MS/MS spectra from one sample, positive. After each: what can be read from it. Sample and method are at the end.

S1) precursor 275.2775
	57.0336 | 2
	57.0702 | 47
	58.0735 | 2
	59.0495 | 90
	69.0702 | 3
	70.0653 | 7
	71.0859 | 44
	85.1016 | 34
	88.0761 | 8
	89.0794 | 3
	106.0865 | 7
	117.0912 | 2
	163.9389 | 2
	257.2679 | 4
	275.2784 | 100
Composition C16H36NO2+; not identified further. What was isolated is the M+1 isotope of that ion. Estimated probability 0.93. The spectrum may be mixed. Elutes at 2.0 min. Collision energy 35.

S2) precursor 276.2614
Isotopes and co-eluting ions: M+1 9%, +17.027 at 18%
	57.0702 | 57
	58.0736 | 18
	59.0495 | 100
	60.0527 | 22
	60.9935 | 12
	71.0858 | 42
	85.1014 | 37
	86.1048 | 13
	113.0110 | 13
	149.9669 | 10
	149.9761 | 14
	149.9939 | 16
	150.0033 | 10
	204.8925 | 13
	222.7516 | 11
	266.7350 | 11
Ion C16H35O3+, likely [M+H]+ of C16H34O3; structure open. What was isolated is the M+1 isotope of that ion. Estimated probability 0.90. Elutes at 2.0 min. Collision energy 35.

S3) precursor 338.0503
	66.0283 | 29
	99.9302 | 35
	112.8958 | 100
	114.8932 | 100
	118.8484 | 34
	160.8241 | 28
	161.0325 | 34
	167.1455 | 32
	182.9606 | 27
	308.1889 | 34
Likely inorganic or metal-containing ion. Estimated probability 0.65. Elutes at 2.1 min. Collision energy 35.

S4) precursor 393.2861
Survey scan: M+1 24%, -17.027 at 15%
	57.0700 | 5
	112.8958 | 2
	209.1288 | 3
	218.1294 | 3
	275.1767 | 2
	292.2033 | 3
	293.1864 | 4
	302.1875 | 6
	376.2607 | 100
[M+NH4]+ of C21H33N3O3; best candidate, uncertain: CC(C)(C)C(=O)Nc1cc(NC(=O)C(C)(C)C)cc(NC(=O)C(C)(C)C)c1. Estimated probability 0.65. Elutes at 2.1 min. Collision energy 35.
Ranked candidates for C21H33N3O3 [M+NH4]+: CC(C)(C)C(=O)Nc1cc(NC(=O)C(C)(C)C)cc(NC(=O)C(C)(C)C)c1 0.65 | N-[3,5-bis(2-methylbutanoylamino)phenyl]-2-methylbutanamide, CCC(C)C(=O)Nc1cc(NC(=O)C(C)CC)cc(NC(=O)C(C)CC)c1 0.05 | not listed 0.30
Peaks: 57.0700 C4H9+ | 293.1864 C16H25N2O3+ | 376.2607 C21H34N3O3+

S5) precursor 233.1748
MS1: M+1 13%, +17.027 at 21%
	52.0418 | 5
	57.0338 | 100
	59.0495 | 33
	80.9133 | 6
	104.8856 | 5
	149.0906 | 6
Ion formula probably C12H25O4+. Estimated probability 0.90. Elutes at 1.9 min. Collision energy 35.
Ranked candidates: Tetrapropylene glycol, CC(O)COC(C)COC(C)COC(C)CO as [M+H-H2O]+ 0.05 | 3-[3-(3-prop-2-enoxypropoxy)propoxy]propan-1-ol, C=CCOCCCOCCCOCCCO as [M+H]+ 0.04 | CC=COC(C)COCC(C)OCC(C)O as [M+H]+ (in silico) 0.03 | not listed 0.88
Peaks: 57.0338 C3H5O+ | 59.0495 C3H7O+

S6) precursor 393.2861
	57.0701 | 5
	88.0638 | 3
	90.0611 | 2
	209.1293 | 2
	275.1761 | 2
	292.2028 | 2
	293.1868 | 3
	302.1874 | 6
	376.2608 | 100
Tentatively CC(C)(C)C(=O)Nc1cc(NC(=O)C(C)(C)C)cc(NC(=O)C(C)(C)C)c1 or a related isomer (C21H33N3O3, [M+NH4]+). Estimated probability 0.51. The spectrum may be mixed. Elutes at 2.1 min. Collision energy 35.
Ranked candidates for C21H33N3O3 [M+NH4]+: CC(C)(C)C(=O)Nc1cc(NC(=O)C(C)(C)C)cc(NC(=O)C(C)(C)C)c1 0.36 | not listed 0.64
Peaks: 57.0701 C4H9+ | 376.2608 C21H34N3O3+

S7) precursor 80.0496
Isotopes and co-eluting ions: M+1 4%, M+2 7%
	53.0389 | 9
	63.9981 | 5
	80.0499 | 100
Ion formula probably C5H6N+. Estimated probability 0.87. Elutes at 2.0 min. Collision energy 35.
Peaks: 53.0389 C4H5+ | 80.0499 C5H6N+ (precursor)

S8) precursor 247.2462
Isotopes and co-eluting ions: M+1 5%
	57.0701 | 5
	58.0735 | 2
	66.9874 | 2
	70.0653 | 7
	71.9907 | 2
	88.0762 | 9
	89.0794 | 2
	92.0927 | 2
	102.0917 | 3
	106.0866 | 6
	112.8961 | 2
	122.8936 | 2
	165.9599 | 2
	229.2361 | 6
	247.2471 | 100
Composition C14H32NO2+; not identified further. What was isolated is the M+1 isotope of that ion. Estimated probability 0.92. Elutes at 2.0 min. Collision energy 35.

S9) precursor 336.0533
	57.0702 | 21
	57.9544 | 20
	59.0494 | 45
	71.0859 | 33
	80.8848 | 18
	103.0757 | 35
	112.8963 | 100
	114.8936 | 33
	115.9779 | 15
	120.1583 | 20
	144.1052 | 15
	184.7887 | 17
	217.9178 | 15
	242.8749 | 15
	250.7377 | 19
Unassigned. Elutes at 2.2 min. Collision energy 35.

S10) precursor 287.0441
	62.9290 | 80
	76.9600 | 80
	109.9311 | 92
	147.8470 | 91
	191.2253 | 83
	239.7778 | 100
Likely inorganic or metal-containing ion. Estimated probability 0.65. Elutes at 2.1 min. Collision energy 35.

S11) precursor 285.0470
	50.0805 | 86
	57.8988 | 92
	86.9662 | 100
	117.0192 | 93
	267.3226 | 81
Ion formula probably C10H13N4O2S2+. A better scan would help confirm this. Some main peaks are unassigned, so the spectrum may be mixed. Elutes at 2.0 min. Collision energy 35.

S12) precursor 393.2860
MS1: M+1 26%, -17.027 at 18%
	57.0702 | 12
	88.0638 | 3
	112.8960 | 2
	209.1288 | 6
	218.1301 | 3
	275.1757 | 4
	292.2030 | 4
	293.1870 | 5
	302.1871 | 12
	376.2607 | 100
Tentatively CC(C)(C)C(=O)Nc1cc(NC(=O)C(C)(C)C)cc(NC(=O)C(C)(C)C)c1 or a related isomer (C21H33N3O3, [M+NH4]+). Estimated probability 0.51. Elutes at 2.0 min. Collision energy 35.
Ranked candidates for C21H33N3O3 [M+NH4]+: CC(C)(C)C(=O)Nc1cc(NC(=O)C(C)(C)C)cc(NC(=O)C(C)(C)C)c1 0.36 | not listed 0.64
Peaks: 57.0702 C4H9+ | 209.1288 C11H17N2O2+ | 292.2030 C16H26N3O2+ | 293.1870 C16H25N2O3+ | 376.2607 C21H34N3O3+

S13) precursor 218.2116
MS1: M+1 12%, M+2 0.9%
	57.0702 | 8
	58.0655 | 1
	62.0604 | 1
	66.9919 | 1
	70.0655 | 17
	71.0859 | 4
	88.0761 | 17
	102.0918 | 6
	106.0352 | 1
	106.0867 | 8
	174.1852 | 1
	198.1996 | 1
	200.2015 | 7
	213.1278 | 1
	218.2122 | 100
[M+H]+ of C12H27NO2; best candidate, uncertain: 2-[2-hydroxyethyl(octyl)amino]ethanol, CCCCCCCCN(CCO)CCO. Class: Organonitrogen compounds. Estimated probability 0.60. Elutes at 2.1 min. Collision energy 35.
Ranked candidates: 2-[2-hydroxyethyl(octyl)amino]ethanol, CCCCCCCCN(CCO)CCO as [M+H]+ 0.60 | Dodecanoic acid, CCCCCCCCCCCC(=O)O as [M+NH4]+ 0.07 | not listed 0.33
Peaks: 57.0702 C4H9+ | 58.0655 C3H8N+ | 62.0604 C2H8NO+ | 70.0655 C4H8N+ | 71.0859 C5H11+ | 88.0761 C4H10NO+ | 102.0918 C5H12NO+ | 106.0867 C4H12NO2+ | 174.1852 C10H24NO+ | 200.2015 C12H26NO+ | 218.2122 C12H28NO2+ (precursor)

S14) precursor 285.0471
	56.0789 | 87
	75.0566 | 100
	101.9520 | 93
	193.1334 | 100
Ion formula probably C10H13N4O2S2+. A better scan would help confirm this. Some main peaks are unassigned, so the spectrum may be mixed. Elutes at 2.1 min. Collision energy 35.

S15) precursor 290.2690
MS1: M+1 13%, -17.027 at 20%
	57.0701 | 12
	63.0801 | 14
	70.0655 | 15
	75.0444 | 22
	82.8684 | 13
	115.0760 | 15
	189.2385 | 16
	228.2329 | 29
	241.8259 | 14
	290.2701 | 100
Ion formula probably C16H36NO3+. Estimated probability 0.85. Elutes at 2.0 min. Collision energy 35.
Ranked candidates for C16H32O3 [M+NH4]+: 16-hydroxypalmitic acid, O=C(O)CCCCCCCCCCCCCCCO 0.30 | Hexadecanoic acid, 8-hydroxy-, (S)-, CCCCCCCCC(O)CCCCCCC(=O)O 0.03 | not listed 0.67
Peaks: 57.0701 C4H9+ | 70.0655 C4H8N+ | 75.0444 C3H7O2+ | 115.0760 C6H11O2+ | 228.2329 C14H30NO+ | 290.2701 C16H36NO3+ (precursor)

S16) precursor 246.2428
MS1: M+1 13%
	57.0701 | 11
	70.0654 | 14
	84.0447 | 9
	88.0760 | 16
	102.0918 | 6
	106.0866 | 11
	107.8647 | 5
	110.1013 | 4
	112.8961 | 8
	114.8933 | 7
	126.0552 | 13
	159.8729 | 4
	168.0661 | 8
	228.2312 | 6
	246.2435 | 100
Composition C14H32NO2+; not identified further. Elutes at 2.1 min. Collision energy 35.

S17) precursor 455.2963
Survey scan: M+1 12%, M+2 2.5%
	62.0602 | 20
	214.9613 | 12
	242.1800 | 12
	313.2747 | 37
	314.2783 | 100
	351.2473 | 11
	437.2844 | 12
Composition C21H45NO7P+; not identified further. What was isolated is the M+1 isotope of that ion. Elutes at 2.2 min. Collision energy 35.

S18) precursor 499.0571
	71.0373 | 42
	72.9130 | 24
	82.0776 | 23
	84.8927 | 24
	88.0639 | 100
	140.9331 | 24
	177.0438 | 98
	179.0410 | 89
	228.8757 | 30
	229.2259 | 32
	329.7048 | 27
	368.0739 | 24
Unassigned. Elutes at 2.1 min. Collision energy 35.

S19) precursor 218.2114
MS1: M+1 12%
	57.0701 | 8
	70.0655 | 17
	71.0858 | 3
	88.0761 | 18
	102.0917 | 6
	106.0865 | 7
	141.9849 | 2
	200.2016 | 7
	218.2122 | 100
[M+H]+ of C12H27NO2; best candidate, uncertain: 2-[2-hydroxyethyl(octyl)amino]ethanol, CCCCCCCCN(CCO)CCO. Class: Organonitrogen compounds. Estimated probability 0.60. Elutes at 2.0 min. Collision energy 35.
Ranked candidates: 2-[2-hydroxyethyl(octyl)amino]ethanol, CCCCCCCCN(CCO)CCO as [M+H]+ 0.60 | Dodecanoic acid, CCCCCCCCCCCC(=O)O as [M+NH4]+ 0.07 | not listed 0.33
Peaks: 57.0701 C4H9+ | 70.0655 C4H8N+ | 71.0858 C5H11+ | 88.0761 C4H10NO+ | 102.0917 C5H12NO+ | 106.0865 C4H12NO2+ | 200.2016 C12H26NO+ | 218.2122 C12H28NO2+ (precursor)

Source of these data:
Organism or sample type: Vibrio cholerae
MS platform: Thermo Fusion Orbitrap
Strain: N16961 background
Method: hilic pos
Material: bacterial cells
Data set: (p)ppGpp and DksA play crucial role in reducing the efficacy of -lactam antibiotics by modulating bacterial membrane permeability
